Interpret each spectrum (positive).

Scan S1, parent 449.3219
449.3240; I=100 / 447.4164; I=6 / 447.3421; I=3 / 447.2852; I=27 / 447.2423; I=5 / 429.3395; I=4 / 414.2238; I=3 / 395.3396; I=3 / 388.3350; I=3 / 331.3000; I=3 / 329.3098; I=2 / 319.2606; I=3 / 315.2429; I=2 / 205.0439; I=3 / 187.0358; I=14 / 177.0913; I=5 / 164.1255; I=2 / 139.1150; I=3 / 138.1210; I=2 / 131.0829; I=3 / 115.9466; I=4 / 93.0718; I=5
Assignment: Unknown. Observed at 8.1 min.

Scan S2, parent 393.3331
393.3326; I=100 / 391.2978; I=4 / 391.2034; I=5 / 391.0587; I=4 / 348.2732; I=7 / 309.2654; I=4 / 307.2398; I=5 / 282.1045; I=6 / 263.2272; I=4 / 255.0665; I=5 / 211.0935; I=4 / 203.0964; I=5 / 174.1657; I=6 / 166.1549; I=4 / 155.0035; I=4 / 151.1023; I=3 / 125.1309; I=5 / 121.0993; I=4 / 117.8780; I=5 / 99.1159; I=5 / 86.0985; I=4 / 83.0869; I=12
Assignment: Small ions: 125.1309 C9H17+, 99.1159 C7H15+. Observed at 8.1 min.

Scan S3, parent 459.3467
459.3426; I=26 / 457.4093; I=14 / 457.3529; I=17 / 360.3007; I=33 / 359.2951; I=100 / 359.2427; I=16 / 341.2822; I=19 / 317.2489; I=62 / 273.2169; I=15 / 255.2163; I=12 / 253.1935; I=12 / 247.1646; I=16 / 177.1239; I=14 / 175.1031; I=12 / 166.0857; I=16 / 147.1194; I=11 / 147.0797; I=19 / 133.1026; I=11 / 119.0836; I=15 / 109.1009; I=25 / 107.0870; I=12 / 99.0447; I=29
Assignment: Small ions: 109.1009 C8H13+, 99.0447 C5H7O2+. Observed at 7.9 min.

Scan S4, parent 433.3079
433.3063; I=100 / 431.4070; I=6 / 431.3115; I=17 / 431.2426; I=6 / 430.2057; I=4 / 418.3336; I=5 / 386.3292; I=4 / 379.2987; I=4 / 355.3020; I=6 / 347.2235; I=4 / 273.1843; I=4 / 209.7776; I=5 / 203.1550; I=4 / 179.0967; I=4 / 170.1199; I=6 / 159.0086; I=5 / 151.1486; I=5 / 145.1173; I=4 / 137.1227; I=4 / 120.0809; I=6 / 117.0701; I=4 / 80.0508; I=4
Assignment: Small ions: 151.1486 C11H19+, 120.0809 C8H10N+, 117.0701 C9H9+. Often a marker: 120.0809 (phenylalanine immonium); isomers are possible. Observed at 7.7 min.

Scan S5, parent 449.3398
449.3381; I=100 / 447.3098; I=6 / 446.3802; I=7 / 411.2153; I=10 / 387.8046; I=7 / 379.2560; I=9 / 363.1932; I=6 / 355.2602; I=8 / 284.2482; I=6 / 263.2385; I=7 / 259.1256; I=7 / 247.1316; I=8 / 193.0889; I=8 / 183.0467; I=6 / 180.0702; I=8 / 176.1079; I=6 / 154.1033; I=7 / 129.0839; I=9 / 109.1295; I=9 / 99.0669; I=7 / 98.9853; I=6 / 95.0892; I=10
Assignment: Tentative composition C31H45O2+. Another ion of the same compound would help confirm this. Observed at 7.8 min.

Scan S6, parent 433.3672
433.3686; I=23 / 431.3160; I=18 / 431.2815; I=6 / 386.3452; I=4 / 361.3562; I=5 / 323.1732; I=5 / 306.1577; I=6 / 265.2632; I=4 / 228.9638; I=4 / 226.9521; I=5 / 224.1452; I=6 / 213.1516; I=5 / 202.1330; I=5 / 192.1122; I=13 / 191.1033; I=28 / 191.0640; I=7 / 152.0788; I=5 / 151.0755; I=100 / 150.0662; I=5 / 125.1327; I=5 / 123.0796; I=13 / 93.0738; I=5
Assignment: Tentative composition C28H49O3+. A better scan would help confirm this. (p = 0.83). Observed at 7.8 min.
Annotated peaks: 123.0796 C8H11O+; 125.1327 C9H17+; 151.0755 C9H11O2+; 433.3686 C28H49O3+ precursor

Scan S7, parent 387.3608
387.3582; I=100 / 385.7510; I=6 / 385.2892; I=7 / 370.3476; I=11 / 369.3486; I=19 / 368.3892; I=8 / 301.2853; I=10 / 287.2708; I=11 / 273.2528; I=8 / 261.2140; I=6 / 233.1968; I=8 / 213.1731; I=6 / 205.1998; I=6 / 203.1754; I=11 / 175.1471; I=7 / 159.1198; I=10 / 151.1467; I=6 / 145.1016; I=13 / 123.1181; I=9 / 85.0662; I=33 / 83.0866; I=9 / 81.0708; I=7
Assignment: Tentative composition C27H47O+. Observed at 8.2 min.

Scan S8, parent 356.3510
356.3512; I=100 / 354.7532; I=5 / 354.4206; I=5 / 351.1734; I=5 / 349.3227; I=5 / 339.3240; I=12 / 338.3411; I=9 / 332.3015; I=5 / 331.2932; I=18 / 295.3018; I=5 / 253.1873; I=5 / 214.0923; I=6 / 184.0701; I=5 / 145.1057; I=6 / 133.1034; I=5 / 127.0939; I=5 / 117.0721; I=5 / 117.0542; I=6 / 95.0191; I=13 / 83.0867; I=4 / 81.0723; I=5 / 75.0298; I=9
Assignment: Ion formula C22H46NO2+; adduct and structure open. Observed at 7.9 min.

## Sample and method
Organism or sample type: Homo sapiens
MS platform: impact
This injection: extract: ethanol-water (9:1); time: day 12; clinical group: healthy; method: C18 reverse phase, ESI positive, Maxis Impact HD; material: feces
Project: Malawi Legume Study
Accession: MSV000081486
